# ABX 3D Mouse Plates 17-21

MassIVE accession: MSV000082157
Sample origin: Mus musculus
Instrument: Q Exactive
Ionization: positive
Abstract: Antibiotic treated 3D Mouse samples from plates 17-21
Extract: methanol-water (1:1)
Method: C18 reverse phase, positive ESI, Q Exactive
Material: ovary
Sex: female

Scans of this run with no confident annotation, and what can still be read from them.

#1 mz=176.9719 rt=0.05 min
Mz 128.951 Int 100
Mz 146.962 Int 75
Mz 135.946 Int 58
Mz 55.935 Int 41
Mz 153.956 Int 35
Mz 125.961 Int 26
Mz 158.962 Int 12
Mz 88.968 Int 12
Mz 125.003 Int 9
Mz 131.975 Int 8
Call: Likely inorganic or metal-containing ion. Estimated probability 0.80.

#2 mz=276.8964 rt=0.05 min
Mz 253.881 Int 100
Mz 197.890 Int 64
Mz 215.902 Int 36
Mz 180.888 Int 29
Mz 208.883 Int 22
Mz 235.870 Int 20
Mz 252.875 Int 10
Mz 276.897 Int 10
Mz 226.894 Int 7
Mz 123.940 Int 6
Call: Likely inorganic or metal-containing ion. Estimated probability 0.80.

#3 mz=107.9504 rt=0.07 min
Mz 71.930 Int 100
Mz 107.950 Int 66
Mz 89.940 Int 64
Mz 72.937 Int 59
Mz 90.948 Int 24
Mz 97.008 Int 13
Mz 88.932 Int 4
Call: Likely inorganic or metal-containing ion. Estimated probability 0.80.

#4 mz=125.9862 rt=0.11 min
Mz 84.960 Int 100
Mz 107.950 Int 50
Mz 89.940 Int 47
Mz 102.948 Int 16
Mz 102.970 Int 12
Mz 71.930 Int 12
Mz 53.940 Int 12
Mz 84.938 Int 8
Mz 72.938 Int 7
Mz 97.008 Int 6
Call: Likely inorganic or metal-containing ion. Estimated probability 0.80.

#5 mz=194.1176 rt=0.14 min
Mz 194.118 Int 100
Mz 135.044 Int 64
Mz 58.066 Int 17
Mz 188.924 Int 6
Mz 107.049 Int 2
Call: Tentatively (4-carboxyphenyl)methyl-trimethylazanium, C[N+](C)(C)Cc1ccc(C(=O)O)cc1 (C11H16NO2, [M]+). Estimated probability 0.58.
Annotated peaks: 58.066 C3H8N+ | 135.044 C8H7O2+ loss of C3H9N | 194.118 precursor
Structure candidates for C11H16NO2 [M]+, most likely first: (4-carboxyphenyl)methyl-trimethylazanium, C[N+](C)(C)Cc1ccc(C(=O)O)cc1: 0.58 | (3-carboxyphenyl)methyl-trimethylazanium, C[N+](C)(C)Cc1cccc(C(=O)O)c1: 0.06 | something else: 0.36

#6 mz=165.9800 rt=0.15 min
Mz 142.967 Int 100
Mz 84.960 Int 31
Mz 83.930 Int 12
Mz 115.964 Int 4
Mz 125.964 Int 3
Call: Likely inorganic or metal-containing ion. This scan alone may not settle the call. Estimated probability 0.78.

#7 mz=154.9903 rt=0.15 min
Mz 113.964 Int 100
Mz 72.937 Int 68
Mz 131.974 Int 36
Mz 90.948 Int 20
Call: Likely inorganic or metal-containing ion. Estimated probability 0.80.

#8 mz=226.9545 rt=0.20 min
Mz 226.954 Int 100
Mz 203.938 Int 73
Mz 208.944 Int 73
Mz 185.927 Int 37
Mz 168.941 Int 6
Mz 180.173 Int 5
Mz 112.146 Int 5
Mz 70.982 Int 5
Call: Likely inorganic or metal-containing ion. Estimated probability 0.80.

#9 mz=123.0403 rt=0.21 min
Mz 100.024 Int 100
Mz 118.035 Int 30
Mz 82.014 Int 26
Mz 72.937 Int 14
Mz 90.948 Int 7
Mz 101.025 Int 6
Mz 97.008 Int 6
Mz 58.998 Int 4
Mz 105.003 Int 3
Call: Reads as magnesium adduct ion (MgC4H7N2O+). Estimated probability 0.89.

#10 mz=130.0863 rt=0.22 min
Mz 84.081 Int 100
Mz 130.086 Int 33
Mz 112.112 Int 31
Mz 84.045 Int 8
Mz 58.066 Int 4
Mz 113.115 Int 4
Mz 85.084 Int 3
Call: Tentatively Pipecolic acid, O=C(O)C1CCCCN1 (C6H11NO2, [M+H]+). Likely class: Carboxylic acids and derivatives. Estimated probability 0.61.
Annotated peaks: 84.045 C4H6NO+ loss of C2H6O | 84.081 C5H10N+ loss of CH2O2 | 130.086 precursor
Structure candidates for C6H11NO2 [M+H]+, most likely first: Pipecolic acid, O=C(O)C1CCCCN1: 0.61 | something else: 0.39

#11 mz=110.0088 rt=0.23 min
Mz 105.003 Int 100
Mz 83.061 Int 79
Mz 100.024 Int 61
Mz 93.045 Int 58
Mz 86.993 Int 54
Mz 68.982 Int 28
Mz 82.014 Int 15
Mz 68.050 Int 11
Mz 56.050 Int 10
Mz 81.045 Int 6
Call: Reads as magnesium adduct ion (MgC3H4NO2+). Estimated probability 0.80.

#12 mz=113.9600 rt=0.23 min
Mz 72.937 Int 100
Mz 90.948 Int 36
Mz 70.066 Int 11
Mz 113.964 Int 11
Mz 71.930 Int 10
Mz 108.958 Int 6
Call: Likely inorganic or metal-containing ion. Estimated probability 0.80.

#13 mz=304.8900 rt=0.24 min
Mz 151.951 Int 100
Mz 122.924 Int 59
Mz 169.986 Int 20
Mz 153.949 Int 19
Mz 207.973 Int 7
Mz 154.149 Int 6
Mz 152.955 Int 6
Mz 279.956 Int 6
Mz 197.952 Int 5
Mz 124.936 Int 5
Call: Likely inorganic or metal-containing ion. Estimated probability 0.80.

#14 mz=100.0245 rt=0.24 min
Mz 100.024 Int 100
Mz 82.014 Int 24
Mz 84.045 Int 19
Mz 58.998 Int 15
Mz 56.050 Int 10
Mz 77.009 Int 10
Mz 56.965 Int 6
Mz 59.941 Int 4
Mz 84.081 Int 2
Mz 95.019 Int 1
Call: Mass differences fit H2O to 82.014.

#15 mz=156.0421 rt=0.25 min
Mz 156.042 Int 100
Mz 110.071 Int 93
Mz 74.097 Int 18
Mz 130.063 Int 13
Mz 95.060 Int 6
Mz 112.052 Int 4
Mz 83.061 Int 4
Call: Likely inorganic or metal-containing ion. This scan alone may not settle the call. Estimated probability 0.78.

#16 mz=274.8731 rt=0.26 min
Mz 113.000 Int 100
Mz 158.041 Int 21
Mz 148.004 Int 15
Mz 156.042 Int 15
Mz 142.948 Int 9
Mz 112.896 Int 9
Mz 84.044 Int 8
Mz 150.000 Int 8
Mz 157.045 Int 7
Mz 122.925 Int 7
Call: Unassigned.

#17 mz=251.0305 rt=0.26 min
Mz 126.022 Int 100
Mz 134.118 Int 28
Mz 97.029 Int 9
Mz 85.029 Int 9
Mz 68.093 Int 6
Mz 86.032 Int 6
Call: Candidate ion formulas, none certain: C10H7N2O6+ (score 0.08, explains 61%). By mass alone: 97.029 C5H5O2+, 85.029 C4H5O2+.

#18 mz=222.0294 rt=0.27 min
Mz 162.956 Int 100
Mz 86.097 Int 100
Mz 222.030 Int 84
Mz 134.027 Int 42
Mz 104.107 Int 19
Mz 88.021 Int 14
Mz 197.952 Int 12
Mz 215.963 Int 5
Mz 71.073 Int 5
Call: [M+K]+ of C5H14NO4P, probably Phosphocholine, C[N+](C)(C)CCOP(=O)([O-])O. Estimated probability 0.88.
Annotated peaks: 86.097 C5H12N+ | 104.107 C5H14NO+ choline | 162.956 C2H5KO4P+ loss of C3H9N | 222.030 precursor
Structure candidates for C5H14NO4P [M+K]+, most likely first: Phosphocholine, C[N+](C)(C)CCOP(=O)([O-])O: 0.88 | something else: 0.12

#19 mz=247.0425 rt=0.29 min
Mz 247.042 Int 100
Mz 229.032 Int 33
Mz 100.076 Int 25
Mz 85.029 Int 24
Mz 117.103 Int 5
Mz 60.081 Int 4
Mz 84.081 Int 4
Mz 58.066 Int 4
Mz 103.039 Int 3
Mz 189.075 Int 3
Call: Candidate ion formulas, none certain: C5H15N2O5S2+ (score 0.19, explains 70%). Mass differences fit H2O to 229.032. By mass alone: 103.039 C4H7O3+, 85.029 C4H5O2+. Commonly read as 85.029 (the acylcarnitine marker), though other structures fit.

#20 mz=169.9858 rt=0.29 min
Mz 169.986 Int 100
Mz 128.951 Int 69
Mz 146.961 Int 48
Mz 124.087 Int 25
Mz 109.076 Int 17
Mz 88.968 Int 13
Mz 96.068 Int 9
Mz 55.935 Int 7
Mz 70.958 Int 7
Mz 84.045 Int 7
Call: Likely inorganic or metal-containing ion. Estimated probability 0.80.

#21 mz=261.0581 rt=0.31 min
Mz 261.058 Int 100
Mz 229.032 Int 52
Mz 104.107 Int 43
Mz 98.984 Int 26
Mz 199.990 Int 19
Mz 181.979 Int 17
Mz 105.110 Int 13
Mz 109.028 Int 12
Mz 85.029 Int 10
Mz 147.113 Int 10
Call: Mass differences fit CH4O to 229.032. By mass alone: 109.028 C6H5O2+, 85.029 C4H5O2+.

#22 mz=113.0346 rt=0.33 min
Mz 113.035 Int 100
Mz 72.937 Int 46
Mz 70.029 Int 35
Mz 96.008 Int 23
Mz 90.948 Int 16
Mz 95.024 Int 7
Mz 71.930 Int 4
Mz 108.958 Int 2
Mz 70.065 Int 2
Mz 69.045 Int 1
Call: [M+H]+ of C4H4N2O2, probably Uracil, O=c1cc[nH]c(=O)[nH]1. Likely class: Diazines. Estimated probability 0.79.
Annotated peaks: 70.029 C3H4NO+ loss of HNCO | 95.024 C4H3N2O+ loss of H2O | 96.008 C4H2NO2+ loss of NH3 | 113.035 precursor
Structure candidates for C4H4N2O2 [M+H]+, most likely first: Uracil, O=c1cc[nH]c(=O)[nH]1: 0.79 | something else: 0.21

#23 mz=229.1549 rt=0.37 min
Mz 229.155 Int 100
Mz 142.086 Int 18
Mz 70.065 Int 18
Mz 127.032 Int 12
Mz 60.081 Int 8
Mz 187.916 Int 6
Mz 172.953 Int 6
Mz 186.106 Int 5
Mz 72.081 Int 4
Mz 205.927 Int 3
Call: C11H21N2O3+; most likely C11H20N2O3 as [M+H]+. No structure assigned. This scan alone may not settle the call. Estimated probability 0.71.
Annotated peaks: 60.081 C3H10N+ | 70.065 C4H8N+ | 72.081 C4H10N+ | 142.086 C7H12NO2+ loss of C4H9NO | 229.155 precursor

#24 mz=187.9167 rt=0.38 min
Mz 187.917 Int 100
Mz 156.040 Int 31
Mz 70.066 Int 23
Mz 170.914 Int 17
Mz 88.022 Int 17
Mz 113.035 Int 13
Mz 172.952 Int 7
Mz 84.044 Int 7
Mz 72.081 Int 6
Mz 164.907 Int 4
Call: Unknown.

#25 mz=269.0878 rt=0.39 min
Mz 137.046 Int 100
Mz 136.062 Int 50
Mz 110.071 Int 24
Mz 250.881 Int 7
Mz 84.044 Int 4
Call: [M+H]+ of C10H12N4O5, probably Inosine, O=c1nc[nH]c2c1ncn2C1OC(CO)C(O)C1O. Likely class: Purine nucleosides. Estimated probability 0.88.
Annotated peaks: 84.044 C4H6NO+ | 110.071 C5H8N3+ | 137.046 C5H5N4O+ (*n1cnc2c(=O)nc[nH]c21)
Structure candidates for C10H12N4O5 [M+H]+, most likely first: Inosine, O=c1nc[nH]c2c1ncn2C1OC(CO)C(O)C1O: 0.88 | something else: 0.12

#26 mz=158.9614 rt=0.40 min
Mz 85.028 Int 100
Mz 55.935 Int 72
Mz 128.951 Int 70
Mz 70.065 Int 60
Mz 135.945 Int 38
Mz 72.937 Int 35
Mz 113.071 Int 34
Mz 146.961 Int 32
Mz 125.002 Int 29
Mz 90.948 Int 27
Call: Likely inorganic or metal-containing ion. Estimated probability 0.80.

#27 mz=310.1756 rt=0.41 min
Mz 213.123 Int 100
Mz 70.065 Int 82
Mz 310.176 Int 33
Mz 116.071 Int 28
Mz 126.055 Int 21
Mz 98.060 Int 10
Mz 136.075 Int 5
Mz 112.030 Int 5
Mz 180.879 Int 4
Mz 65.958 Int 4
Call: [M+H]+ of C15H23N3O4; probably Pro-Pro-Pro, O=C(O)C1CCCN1C(=O)C1CCCN1C(=O)C1CCCN1 or a near isomer. Likely class: Polypeptides. Estimated probability 0.78.
Annotated peaks: 70.065 C4H8N+ | 98.060 C5H8NO+ | 116.071 C5H10NO2+ | 126.055 C6H8NO2+ | 136.075 C8H10NO+ | 213.123 C10H17N2O3+ loss of C5H7NO | 310.176 precursor
Structure candidates for C15H23N3O4 [M+H]+, most likely first: Pro-Pro-Pro, O=C(O)C1CCCN1C(=O)C1CCCN1C(=O)C1CCCN1: 0.78 | something else: 0.22

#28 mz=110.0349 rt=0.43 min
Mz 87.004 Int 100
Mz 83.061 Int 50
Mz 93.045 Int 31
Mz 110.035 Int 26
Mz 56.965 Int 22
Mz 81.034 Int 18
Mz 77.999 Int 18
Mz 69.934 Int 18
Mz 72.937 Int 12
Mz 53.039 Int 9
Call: Best ion formula, uncertain: C4H4N3O+. This spectrum alone may not be enough to confirm it. Much of the strong signal is not assigned to this ion.

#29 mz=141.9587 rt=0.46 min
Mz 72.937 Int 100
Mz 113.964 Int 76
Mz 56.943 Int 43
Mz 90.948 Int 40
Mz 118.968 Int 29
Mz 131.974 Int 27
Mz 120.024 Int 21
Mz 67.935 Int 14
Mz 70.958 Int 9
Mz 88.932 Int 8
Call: Likely inorganic or metal-containing ion. Estimated probability 0.80.

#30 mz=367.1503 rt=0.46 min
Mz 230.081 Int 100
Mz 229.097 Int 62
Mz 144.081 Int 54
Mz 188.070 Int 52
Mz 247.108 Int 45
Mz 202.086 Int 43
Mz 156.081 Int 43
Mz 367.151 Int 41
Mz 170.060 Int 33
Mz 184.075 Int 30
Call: Candidate ion formulas, none certain: C17H23N2O7+ (score 0.90, explains 91%). Top candidate: [M+H]+ of C17H22N2O7. If C17H23N2O7+: fragments: 247.108 C13H15N2O3+, 230.081 C13H12NO3+, 229.097 C13H13N2O2+, 202.086 C12H12NO2+, 188.070 C11H10NO2+, 184.075 C12H10NO+, 170.060 C11H8NO+, 156.081 C11H10N+, 144.081 C10H10N+.

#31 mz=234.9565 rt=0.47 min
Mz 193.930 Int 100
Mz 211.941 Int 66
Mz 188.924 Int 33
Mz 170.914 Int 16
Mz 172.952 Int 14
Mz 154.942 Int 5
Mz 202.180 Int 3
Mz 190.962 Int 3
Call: Likely inorganic or metal-containing ion. Estimated probability 0.80.

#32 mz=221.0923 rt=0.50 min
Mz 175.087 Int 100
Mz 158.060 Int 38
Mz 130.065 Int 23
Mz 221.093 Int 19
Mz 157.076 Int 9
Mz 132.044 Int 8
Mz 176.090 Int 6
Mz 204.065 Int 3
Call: Tentatively Oxindolylalanine, NC(CC1C(=O)Nc2ccccc21)C(=O)O (C11H12N2O3, [M+H]+). Likely class: Indoles and derivatives. Estimated probability 0.64.
Annotated peaks: 130.065 C9H8N+ loss of C2H5NO3 | 132.044 C8H6NO+ loss of C3H7NO2 | 157.076 C10H9N2+ loss of CH2O2 + H2O | 158.060 C10H8NO+ loss of CH5NO2 | 175.087 C10H11N2O+ loss of CH2O2 | 221.093 precursor
Structure candidates for C11H12N2O3 [M+H]+, most likely first: Oxindolylalanine, NC(CC1C(=O)Nc2ccccc21)C(=O)O: 0.64 | O=C(O)C1CC2c3ccccc3NOC2N1: 0.04 | 2-(3-amino-2-oxo-3,4-dihydro-1H-quinolin-4-yl)acetic acid, NC1C(=O)Nc2ccccc2C1CC(=O)O: 0.04 | O=C(O)C1CC2(O)c3ccccc3NC2N1: 0.03 | something else: 0.25

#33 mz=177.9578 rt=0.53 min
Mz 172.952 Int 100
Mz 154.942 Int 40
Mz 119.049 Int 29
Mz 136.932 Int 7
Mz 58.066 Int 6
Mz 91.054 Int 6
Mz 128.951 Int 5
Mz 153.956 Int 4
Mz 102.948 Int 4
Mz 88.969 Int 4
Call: Likely inorganic or metal-containing ion. Estimated probability 0.80.

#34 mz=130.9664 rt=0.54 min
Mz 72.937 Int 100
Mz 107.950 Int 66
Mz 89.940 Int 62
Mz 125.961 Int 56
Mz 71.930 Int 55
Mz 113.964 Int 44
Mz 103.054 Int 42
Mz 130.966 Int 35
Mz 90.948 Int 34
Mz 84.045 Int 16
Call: Likely inorganic or metal-containing ion. Estimated probability 0.80.
